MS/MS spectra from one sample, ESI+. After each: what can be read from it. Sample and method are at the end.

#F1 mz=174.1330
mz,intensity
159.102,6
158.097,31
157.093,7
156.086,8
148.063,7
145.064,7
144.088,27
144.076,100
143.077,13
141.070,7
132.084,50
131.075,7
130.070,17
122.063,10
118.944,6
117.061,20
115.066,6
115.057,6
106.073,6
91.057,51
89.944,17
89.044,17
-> Unknown. Eluted at 4.3 min.

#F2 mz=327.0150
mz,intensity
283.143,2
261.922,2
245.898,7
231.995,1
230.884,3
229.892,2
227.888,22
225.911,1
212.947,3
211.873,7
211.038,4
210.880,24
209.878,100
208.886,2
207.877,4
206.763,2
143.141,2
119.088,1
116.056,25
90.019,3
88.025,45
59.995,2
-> Reads as inorganic or metal-containing ion. A better scan would help confirm this. Estimated probability 0.78. Eluted at 4.3 min.

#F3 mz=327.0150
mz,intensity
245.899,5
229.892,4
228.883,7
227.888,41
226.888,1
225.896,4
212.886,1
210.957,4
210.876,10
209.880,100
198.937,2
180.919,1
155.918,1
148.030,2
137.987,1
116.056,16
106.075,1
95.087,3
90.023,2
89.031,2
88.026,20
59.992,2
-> Reads as inorganic or metal-containing ion. A better scan would help confirm this. Estimated probability 0.78. Eluted at 4.3 min.

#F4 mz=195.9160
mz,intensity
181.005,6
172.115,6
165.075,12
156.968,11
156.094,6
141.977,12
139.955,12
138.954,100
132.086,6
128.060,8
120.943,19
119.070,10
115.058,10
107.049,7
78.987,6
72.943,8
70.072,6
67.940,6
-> Reads as inorganic or metal-containing ion. Estimated probability 0.80. Eluted at 4.4 min.

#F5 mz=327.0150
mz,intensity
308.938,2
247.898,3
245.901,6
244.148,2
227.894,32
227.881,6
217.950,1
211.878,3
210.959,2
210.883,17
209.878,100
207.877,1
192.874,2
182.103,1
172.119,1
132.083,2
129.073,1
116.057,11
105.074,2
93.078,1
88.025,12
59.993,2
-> Reads as inorganic or metal-containing ion. Estimated probability 0.80. Eluted at 4.4 min.

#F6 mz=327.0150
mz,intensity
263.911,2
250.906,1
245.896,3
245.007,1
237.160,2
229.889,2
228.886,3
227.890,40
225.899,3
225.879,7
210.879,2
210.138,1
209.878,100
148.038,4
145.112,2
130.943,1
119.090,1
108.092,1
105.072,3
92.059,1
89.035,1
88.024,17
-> Reads as inorganic or metal-containing ion. Estimated probability 0.80. Eluted at 4.4 min.

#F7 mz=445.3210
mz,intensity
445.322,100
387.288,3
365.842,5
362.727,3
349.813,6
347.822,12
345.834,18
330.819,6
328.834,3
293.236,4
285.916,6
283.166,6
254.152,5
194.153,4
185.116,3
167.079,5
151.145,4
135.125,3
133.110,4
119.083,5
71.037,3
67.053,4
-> No annotation. Eluted at 4.6 min.

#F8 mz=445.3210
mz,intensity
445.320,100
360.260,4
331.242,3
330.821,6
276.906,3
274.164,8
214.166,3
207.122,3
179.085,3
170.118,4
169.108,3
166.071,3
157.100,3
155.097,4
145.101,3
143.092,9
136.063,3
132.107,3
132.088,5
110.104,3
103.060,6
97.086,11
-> By mass alone: 136.063 C5H6N5+. Eluted at 4.7 min.

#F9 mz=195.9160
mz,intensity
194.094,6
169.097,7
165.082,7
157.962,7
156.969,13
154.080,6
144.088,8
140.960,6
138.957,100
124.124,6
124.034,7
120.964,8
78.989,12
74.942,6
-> Reads as inorganic or metal-containing ion. A better scan would help confirm this. Estimated probability 0.78. Eluted at 4.7 min.

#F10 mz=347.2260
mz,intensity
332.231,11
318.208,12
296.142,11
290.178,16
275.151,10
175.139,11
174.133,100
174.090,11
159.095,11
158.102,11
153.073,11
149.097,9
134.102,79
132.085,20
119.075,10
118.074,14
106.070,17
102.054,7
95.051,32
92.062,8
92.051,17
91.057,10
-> Best ion formula, uncertain: C22H27N4+. A better scan would help confirm this. Much of the strong signal is not assigned to this ion. Eluted at 4.7 min.

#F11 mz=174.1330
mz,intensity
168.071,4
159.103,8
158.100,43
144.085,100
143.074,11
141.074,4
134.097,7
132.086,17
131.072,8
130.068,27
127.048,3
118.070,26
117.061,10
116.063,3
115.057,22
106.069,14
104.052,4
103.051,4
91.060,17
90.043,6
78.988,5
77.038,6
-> Tentative formulas, best first: C9H20NS+ 0.34. Precursor loses C3H6 to 132.086, C4H8 to 118.070, C5H8 to 106.069. Eluted at 4.7 min.

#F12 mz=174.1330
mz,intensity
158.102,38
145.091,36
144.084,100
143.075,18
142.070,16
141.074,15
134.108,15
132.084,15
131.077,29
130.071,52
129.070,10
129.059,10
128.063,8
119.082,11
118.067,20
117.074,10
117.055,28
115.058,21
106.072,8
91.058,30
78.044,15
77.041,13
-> Precursor loses C3H9N to 115.058. Eluted at 4.7 min.

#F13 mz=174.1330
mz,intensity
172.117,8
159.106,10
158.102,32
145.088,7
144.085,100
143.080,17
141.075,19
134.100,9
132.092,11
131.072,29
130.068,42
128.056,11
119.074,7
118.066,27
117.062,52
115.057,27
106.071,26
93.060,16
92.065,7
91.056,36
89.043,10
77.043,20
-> Precursor loses C5H8 to 106.071. Eluted at 4.7 min.

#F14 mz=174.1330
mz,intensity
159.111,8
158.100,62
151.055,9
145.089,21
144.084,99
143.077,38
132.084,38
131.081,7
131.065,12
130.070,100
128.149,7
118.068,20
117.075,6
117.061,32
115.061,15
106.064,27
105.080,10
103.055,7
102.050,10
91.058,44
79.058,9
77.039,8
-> No annotation. Eluted at 4.7 min.

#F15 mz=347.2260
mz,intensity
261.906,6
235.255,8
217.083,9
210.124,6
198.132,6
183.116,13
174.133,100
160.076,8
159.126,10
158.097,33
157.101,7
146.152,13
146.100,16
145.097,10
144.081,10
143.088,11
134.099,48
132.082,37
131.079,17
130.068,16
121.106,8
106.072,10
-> Best ion formula, uncertain: C22H27N4+. A better scan would help confirm this. Much of the strong signal is not assigned to this ion. Eluted at 4.7 min.

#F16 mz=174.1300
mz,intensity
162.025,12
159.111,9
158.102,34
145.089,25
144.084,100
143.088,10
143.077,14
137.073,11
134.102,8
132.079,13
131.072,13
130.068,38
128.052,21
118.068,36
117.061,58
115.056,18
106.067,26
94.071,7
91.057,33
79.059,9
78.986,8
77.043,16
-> Best ion formula, uncertain: C12H16N+. A better scan would help confirm this. Much of the strong signal is not assigned to this ion. Eluted at 4.8 min.

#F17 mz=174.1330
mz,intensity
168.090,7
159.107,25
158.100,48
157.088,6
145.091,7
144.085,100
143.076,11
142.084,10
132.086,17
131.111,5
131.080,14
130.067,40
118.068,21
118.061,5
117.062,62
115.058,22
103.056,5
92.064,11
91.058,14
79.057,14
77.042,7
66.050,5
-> Precursor loses C3H6 to 132.086, C3H9N to 115.058. Eluted at 4.8 min.

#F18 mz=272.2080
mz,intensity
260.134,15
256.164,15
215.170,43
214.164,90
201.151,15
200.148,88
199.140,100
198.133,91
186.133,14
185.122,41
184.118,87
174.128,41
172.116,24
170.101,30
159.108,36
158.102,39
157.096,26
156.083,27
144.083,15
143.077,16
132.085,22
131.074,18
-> Unassigned. Eluted at 4.9 min.

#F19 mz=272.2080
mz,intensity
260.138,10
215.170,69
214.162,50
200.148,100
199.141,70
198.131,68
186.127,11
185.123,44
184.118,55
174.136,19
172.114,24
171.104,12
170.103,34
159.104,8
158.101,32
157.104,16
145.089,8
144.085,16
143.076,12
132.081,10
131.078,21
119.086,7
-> By mass alone: 174.136 C6H16N5O+. Eluted at 4.9 min.

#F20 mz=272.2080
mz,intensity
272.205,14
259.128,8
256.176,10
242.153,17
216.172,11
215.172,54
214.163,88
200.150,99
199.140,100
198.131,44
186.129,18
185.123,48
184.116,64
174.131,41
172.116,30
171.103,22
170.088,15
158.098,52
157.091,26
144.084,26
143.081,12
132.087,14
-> Unknown. Eluted at 4.9 min.

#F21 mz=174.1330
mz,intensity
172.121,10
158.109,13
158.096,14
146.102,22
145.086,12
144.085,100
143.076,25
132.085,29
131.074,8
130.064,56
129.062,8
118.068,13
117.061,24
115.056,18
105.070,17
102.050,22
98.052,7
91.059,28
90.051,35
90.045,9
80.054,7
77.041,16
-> Precursor loses C2H4 to 146.102, C3H6 to 132.085. Eluted at 4.9 min.

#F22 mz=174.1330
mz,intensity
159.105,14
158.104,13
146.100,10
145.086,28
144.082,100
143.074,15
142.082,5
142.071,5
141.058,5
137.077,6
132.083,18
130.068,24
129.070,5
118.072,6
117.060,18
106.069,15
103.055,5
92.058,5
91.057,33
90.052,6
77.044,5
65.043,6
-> Precursor loses C5H8 to 106.069. Eluted at 4.9 min.

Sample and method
Sample origin: Bacillus velezensis
Mass spectrometer: Xevo G2 Q-Tof
Preparation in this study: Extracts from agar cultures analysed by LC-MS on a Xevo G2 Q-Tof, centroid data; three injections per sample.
Treatment: monoculture (no co-culture partner)
Medium: PDA
Data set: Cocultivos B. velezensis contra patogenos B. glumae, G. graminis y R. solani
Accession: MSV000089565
